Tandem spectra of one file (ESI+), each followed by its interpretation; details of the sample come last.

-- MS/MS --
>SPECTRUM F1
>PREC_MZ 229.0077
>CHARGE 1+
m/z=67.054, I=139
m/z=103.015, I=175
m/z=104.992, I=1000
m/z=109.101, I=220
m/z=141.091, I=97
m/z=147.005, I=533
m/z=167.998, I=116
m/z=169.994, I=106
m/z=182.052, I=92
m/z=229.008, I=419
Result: Unassigned. Retention 2.3 min.

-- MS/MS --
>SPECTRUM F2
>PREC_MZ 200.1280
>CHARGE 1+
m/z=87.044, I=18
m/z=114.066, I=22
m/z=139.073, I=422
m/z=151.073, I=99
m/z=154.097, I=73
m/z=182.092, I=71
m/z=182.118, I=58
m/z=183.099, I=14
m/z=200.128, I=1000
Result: Best ion formula, uncertain: C10H18NO3+. Retention 0.3 min.

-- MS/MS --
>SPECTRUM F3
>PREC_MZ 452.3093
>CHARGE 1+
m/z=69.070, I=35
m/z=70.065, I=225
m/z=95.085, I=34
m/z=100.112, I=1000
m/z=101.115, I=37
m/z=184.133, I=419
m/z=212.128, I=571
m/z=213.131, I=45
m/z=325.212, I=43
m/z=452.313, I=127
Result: Ion C24H42N3O5+, likely [M+H]+ of C24H41N3O5; structure open. Class: Peptidomimetics. Estimated probability 0.80. Retention 4.7 min.
Peak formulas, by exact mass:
  m/z 70.065 C4H8N+
  m/z 100.112 C6H14N+
  m/z 184.133 C10H18NO2+
  m/z 212.128 C11H18NO3+
  m/z 325.212 C17H29N2O4+
  m/z 452.313 C24H42N3O5+ precursor

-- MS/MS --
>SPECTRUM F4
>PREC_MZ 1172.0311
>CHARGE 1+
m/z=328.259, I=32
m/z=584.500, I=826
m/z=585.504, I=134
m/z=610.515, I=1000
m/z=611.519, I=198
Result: Best ion formula, uncertain: C76H135N2O6+. This ion alone may not settle the call. Much of the strong signal is not assigned to this ion. Retention 11.3 min.

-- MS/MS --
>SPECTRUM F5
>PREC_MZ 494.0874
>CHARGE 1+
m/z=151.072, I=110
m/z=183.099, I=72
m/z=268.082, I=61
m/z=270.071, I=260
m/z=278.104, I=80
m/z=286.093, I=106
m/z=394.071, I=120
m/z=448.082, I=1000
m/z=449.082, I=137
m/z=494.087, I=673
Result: Neutral losses: CH2O2 to 448.082. Retention 2.7 min.

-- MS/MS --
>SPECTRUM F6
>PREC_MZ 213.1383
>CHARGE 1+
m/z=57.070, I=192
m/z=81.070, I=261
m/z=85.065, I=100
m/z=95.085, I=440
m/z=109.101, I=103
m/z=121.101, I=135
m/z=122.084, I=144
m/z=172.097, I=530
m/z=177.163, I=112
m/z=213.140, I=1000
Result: Small ions: 81.070 C6H9+, 57.070 C4H9+. Retention 5.1 min.

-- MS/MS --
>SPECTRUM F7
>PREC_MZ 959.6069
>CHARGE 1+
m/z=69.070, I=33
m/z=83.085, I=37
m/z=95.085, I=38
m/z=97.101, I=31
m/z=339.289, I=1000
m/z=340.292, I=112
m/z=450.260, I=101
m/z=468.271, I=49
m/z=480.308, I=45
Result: A weak lead: LPE 18:1, C23H46NO7P, [2M+H]+. This ion alone may not settle the call. Estimated probability 0.60. Retention 6.5 min.
Peak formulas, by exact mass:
  m/z 339.289 C21H39O3+
  m/z 450.260 C21H41NO7P+
  m/z 468.271 C21H43NO8P+
  m/z 480.308 C23H47NO7P+

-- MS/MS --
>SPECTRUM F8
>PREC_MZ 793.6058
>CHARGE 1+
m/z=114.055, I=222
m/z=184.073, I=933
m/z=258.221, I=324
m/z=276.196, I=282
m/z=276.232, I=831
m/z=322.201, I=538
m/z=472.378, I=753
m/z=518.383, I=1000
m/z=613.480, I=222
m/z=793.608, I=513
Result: Small ions: 114.055 C5H8NO2+. Retention 8.7 min.

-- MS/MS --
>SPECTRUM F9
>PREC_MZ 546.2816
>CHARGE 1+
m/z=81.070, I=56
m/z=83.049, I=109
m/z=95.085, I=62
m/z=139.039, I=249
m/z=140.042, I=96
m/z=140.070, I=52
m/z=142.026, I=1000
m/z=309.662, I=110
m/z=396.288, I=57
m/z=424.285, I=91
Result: Ion C26H45NO9P+, likely [M+H]+ of C26H44NO9P; structure open. Estimated probability 0.82. Retention 5.3 min.
Peak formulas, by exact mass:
  m/z 81.070 C6H9+
  m/z 83.049 C5H7O+
  m/z 95.085 C7H11+
  m/z 139.039 C7H7O3+
  m/z 140.070 C7H10NO2+
  m/z 142.026 C2H9NO4P+

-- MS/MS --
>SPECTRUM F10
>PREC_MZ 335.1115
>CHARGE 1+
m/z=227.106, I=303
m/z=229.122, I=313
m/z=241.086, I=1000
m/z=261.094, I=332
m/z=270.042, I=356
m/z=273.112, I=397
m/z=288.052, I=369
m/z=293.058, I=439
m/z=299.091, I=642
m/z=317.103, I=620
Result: Best ion formula, uncertain: C17H19O7+. Estimated probability 0.87. Retention 4.1 min.
Peak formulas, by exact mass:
  m/z 227.106 C15H15O2+
  m/z 229.122 C15H17O2+
  m/z 241.086 C15H13O3+
  m/z 273.112 C16H17O4+
  m/z 299.091 C17H15O5+

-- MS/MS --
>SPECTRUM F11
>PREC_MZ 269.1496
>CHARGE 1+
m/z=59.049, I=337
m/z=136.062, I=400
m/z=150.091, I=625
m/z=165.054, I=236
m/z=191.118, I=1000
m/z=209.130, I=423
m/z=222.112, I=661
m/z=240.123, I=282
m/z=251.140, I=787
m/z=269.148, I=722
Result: Best ion formula, uncertain: C13H21N2O4+. A better scan would help confirm this. Estimated probability 0.75. Retention 3.0 min.
Peak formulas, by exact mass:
  m/z 59.049 C3H7O+
  m/z 150.091 C9H12NO+
  m/z 165.054 C9H9O3+
  m/z 191.118 C11H15N2O+
  m/z 222.112 C12H16NO3+
  m/z 240.123 C12H18NO4+
  m/z 269.148 C13H21N2O4+ precursor

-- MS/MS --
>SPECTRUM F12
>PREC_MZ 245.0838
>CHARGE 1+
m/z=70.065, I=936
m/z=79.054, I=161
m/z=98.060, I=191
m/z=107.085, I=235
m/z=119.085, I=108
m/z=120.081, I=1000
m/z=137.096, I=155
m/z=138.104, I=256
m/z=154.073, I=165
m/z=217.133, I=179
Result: Small ions: 137.096 C9H13O+, 119.085 C9H11+, 107.085 C8H11+, 79.054 C6H7+. Tentative formulas, best first: C14H14ClN2+ (score 0.43, explains 67%). Retention 3.1 min.

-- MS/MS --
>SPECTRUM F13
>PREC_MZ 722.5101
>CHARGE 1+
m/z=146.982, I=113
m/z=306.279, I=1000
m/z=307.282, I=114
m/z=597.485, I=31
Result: Best ion formula, uncertain: C39H74NNaO7P+. This ion alone may not settle the call. Estimated probability 0.59. Retention 12.1 min.
Peak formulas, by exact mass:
  m/z 146.982 C2H5NaO4P+
  m/z 306.279 C20H36NO+

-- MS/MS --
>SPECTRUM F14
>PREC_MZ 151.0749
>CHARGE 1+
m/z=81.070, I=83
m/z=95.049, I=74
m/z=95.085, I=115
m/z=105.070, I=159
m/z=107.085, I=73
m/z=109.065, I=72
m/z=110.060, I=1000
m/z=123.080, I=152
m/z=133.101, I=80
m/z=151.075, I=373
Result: Ion formula C9H11O2+; adduct and structure open. Retention 5.6 min.

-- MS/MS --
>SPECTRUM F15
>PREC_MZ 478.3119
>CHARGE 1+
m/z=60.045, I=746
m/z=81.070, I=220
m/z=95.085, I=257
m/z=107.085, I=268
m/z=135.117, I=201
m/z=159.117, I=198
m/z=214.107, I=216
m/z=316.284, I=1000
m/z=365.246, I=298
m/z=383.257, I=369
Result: Small ions: 159.117 C12H15+, 135.117 C10H15+, 107.085 C8H11+, 95.085 C7H11+, 81.070 C6H9+, 60.045 C2H6NO+. Retention 5.4 min.

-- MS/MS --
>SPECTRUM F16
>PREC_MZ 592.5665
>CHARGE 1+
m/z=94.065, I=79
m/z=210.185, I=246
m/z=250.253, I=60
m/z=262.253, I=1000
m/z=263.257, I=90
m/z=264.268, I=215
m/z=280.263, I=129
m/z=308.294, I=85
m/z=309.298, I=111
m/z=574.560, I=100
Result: A weak lead: Cer 38:2;O2, C38H73NO3, [M+H]+. Estimated probability 0.63. Retention 12.0 min.
Peak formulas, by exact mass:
  m/z 94.065 C6H8N+
  m/z 210.185 C13H24NO+
  m/z 250.253 C17H32N+
  m/z 262.253 C18H32N+
  m/z 264.268 C18H34N+
  m/z 280.263 C18H34NO+
  m/z 308.294 C20H38NO+

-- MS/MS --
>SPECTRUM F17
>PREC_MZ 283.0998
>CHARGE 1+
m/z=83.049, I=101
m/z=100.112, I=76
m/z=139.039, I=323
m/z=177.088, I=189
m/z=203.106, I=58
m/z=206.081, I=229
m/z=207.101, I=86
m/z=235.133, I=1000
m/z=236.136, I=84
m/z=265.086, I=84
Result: Small ions: 139.039 C7H7O3+, 83.049 C5H7O+. Tentative formulas, best first: C14H19O4S+ (score 0.49, explains 65%). Retention 3.8 min.

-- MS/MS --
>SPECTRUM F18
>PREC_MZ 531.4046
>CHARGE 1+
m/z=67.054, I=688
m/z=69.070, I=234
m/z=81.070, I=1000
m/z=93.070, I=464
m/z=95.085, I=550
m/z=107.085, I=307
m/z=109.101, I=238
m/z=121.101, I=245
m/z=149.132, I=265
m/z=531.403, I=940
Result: Small ions: 149.132 C11H17+, 109.101 C8H13+, 107.085 C8H11+, 95.085 C7H11+, 93.070 C7H9+, 81.070 C6H9+, 69.070 C5H9+, 67.054 C5H7+. Tentative formulas, best first: C34H51N4O+ (score 0.19, explains 93%). Retention 8.6 min.

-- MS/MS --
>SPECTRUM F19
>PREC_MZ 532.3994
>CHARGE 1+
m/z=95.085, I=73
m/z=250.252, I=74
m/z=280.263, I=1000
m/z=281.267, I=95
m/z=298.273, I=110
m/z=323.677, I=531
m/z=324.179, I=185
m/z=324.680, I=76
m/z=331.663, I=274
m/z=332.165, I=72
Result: Small ions: 95.085 C7H11+. Retention 5.8 min.

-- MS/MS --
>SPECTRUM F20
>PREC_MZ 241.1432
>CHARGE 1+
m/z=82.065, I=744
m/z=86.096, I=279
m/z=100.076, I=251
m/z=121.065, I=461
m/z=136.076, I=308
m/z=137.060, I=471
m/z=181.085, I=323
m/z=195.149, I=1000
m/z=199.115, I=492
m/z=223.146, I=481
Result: Small ions: 137.060 C8H9O2+, 121.065 C8H9O+, 86.096 C5H12N+, 82.065 C5H8N+. Retention 2.2 min.

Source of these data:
Species: Alternaria
Acquired on: Q Exactive
Run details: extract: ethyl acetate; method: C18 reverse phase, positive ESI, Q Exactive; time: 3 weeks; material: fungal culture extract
Title: Chemical and Genetic Fungal Diversity
